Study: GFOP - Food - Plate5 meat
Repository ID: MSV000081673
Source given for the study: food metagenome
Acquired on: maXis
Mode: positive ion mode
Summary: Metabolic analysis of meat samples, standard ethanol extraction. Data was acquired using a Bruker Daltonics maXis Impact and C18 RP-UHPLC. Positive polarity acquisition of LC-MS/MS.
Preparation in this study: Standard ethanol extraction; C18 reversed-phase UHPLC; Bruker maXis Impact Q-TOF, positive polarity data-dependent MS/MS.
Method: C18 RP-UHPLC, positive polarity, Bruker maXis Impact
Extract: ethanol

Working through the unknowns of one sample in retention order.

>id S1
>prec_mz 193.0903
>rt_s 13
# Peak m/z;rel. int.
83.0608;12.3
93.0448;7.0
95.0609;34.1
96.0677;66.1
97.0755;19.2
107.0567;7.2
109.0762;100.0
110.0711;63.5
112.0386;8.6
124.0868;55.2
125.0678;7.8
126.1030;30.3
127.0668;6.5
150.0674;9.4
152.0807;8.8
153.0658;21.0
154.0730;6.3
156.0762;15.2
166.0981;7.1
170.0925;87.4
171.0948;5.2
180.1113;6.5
No formula scored well. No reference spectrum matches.

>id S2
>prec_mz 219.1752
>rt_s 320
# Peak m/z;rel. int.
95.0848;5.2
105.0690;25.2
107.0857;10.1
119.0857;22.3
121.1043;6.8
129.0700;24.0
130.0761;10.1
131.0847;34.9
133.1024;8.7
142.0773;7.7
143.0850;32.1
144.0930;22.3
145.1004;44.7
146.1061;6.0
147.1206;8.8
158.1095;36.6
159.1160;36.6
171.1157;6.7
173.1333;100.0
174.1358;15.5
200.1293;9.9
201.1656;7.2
Mass differences fit C2H6O to 173.1333. Low-mass fragments fit 119.0857 C9H11+, 107.0857 C8H11+. No formula scored well. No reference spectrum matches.

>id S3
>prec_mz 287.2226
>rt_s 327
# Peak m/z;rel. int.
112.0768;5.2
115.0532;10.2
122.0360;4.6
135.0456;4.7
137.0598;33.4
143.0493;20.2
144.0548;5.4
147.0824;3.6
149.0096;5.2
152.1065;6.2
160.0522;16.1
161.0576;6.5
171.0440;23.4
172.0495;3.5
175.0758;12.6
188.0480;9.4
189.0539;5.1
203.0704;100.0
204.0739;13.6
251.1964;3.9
Ion formula C16H31O4+; adduct and structure open. Much of the strong signal is not assigned to this ion.

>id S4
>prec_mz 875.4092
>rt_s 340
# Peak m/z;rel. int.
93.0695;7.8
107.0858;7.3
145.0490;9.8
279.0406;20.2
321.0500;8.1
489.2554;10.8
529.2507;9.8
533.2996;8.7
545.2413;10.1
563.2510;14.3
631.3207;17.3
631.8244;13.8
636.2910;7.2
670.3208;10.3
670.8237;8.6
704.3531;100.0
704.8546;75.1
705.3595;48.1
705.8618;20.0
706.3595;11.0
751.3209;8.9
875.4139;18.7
Low-mass fragments fit 107.0858 C8H11+, 93.0695 C7H9+. No formula scored well. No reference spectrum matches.

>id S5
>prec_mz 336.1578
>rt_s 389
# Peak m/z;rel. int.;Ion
133.0644;11.5;C9H9O+
156.0924;5.0;
175.0955;3.2;
336.1571;100.0;precursor
Tentative composition C19H23NNaO3+. Estimated probability 0.55.
Possible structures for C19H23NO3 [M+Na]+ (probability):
Armepavine, COc1cc2c(cc1OC)C(Cc1ccc(O)cc1)N(C)CC2 (0.27)
not listed (0.73)

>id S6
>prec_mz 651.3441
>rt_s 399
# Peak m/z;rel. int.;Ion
337.1033;11.6;
338.1158;3.4;
338.1734;100.0;C18H26O6+•
339.1766;13.4;
[2M+H]+ of C20H23NO3; best candidate, uncertain: O=C(C=CC=CCCC=Cc1ccc2c(c1)OCO2)N1CCCC1. Class: Benzodioxoles. Another ion of the same compound would help confirm this. Estimated probability 0.63.

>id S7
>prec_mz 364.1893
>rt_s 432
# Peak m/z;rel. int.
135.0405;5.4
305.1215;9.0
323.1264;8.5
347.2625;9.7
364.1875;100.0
Ion formula C21H27NNaO3+; adduct and structure open. Another ion of the same compound would help confirm this.

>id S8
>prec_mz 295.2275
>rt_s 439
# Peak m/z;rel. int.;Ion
67.0556;27.9;
69.0700;22.2;C5H9+
79.0550;23.1;C6H7+
81.0335;85.5;C5H5O+
91.0540;19.2;C7H7+
93.0707;23.5;C7H9+
95.0494;50.1;C6H7O+
95.0850;20.6;C7H11+
107.0847;34.6;C8H11+ (C10H20O3 lost)
119.0857;31.6;C9H11+ (C9H20O3 lost)
121.1012;19.0;C9H13+ (C9H18O3 lost)
131.0875;18.7;
133.1019;56.4;C10H13+ (C8H18O3 lost)
147.1160;46.0;C11H15+ (C7H16O3 lost)
149.1340;19.4;
151.1107;100.0;
158.1919;46.6;
165.1272;60.7;C11H17O+ (C7H14O2 lost)
179.1421;20.0;
186.2217;24.9;
249.2195;22.2;
277.2148;24.0;
Ion formula C18H31O3+; adduct and structure open. Estimated probability 1.00.

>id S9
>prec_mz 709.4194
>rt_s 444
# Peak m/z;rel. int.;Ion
135.0425;8.6;C6H8NaO2+
135.1134;3.0;
255.1376;6.5;C17H19O2+
356.2246;31.6;C25H28N2+•
357.2279;5.9;
366.2043;100.0;C21H29NNaO3+
367.2072;21.5;
378.2075;3.9;
[2M+Na]+ of C21H29NO3, probably Piperolein B, O=C(CCCCCCC=Cc1ccc2c(c1)OCO2)N1CCCCC1. Another ion of the same compound would help confirm this. Estimated probability 0.74.

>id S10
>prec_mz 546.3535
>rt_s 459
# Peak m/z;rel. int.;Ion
89.0598;6.4;
104.1071;29.3;C5H14NO+
121.0667;9.8;
125.0020;4.7;
133.0865;17.9;
146.9800;16.2;
147.0770;8.6;
165.0903;8.5;C10H13O2+
177.1126;10.5;
184.0741;38.8;
209.1157;7.5;C10H18NaO3+
247.2062;18.6;C17H27O+
291.2305;16.3;C17H32NaO2+
292.2368;4.9;
341.3066;22.3;
342.3114;5.0;
403.2296;9.6;
487.2808;100.0;C23H45NaO7P+ (C3H9N lost)
488.2838;31.4;
506.3666;5.6;
529.3736;9.4;
546.3536;26.7;precursor
Probably LPC 18:0, C26H54NO7P, as [M+Na]+. Another ion of the same compound would help confirm this. Estimated probability 0.84.

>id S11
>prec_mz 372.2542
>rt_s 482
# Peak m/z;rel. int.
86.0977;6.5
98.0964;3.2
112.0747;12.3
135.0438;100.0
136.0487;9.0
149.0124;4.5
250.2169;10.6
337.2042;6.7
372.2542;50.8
Ranked ion formulas (unconfirmed): C23H34NO3+, score 0.76. If right, neutral C23H33NO3, [M+H]+. Under C23H34NO3+: assigned ions: 250.2169 C16H28NO+, 135.0438 C8H7O2+. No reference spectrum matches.

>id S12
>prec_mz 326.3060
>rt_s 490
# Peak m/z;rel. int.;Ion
62.0600;5.9;C2H8NO+
67.0561;5.8;
69.0693;12.6;C5H9+
79.0549;7.6;C6H7+
81.0697;7.9;C6H9+
83.0864;16.1;C6H11+
93.0698;10.7;C7H9+
95.0856;24.0;C7H11+
97.1015;21.8;C7H13+
107.0856;15.6;C8H11+
109.1018;26.3;C8H13+
111.1182;8.8;
121.1013;25.0;C9H13+
135.1171;33.4;C10H15+ (C10H25NO2 lost)
149.1348;15.4;
153.1306;6.3;
247.2436;8.3;
265.2566;7.1;
308.2959;100.0;C20H38NO+ (H2O lost)
309.2821;78.2;
310.2833;15.7;
326.3040;13.5;precursor
A weak lead: NAE 18:1, C20H39NO2, [M+H]+. Estimated probability 0.52.

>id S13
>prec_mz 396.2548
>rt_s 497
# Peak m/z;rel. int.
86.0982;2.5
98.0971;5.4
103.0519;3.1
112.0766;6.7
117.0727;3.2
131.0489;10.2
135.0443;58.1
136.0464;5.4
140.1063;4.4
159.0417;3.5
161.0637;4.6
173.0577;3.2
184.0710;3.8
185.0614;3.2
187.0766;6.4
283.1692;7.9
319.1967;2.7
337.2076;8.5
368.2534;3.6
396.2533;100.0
Low-mass fragments fit 98.0971 C6H12N+. No formula scored well. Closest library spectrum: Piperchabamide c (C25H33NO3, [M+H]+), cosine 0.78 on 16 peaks; too weak to name it.

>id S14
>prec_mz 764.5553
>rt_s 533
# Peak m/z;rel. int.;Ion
146.9816;13.8;C2H5NaO4P+
184.0735;100.0;
185.0771;5.6;
279.2689;4.3;C19H35O+
559.5103;3.2;
581.4943;3.0;
705.4824;20.8;C39H71NaO7P+ (C3H9N lost)
706.4871;9.8;
762.5988;3.1;
764.5552;19.2;precursor
Tentative composition C42H80NNaO7P+. Estimated probability 0.64.

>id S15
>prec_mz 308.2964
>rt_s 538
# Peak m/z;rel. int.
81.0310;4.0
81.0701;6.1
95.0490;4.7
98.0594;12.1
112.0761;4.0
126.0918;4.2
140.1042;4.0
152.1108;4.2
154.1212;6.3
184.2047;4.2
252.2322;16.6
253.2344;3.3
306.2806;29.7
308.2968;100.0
Ion formula C20H38NO+; adduct and structure open.

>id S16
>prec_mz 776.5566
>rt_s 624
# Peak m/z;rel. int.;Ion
146.9825;16.3;
184.0735;100.0;C5H15NO4P+
185.0771;8.7;
385.2737;7.1;C25H37O3+
387.2897;11.7;C25H39O3+
388.2942;3.2;
577.5161;3.6;
597.4858;3.4;
599.5089;4.7;
719.4941;4.8;
721.4839;3.1;
723.4949;4.4;
773.6207;3.6;
Tentative composition C45H79NO7P+. Estimated probability 0.63.
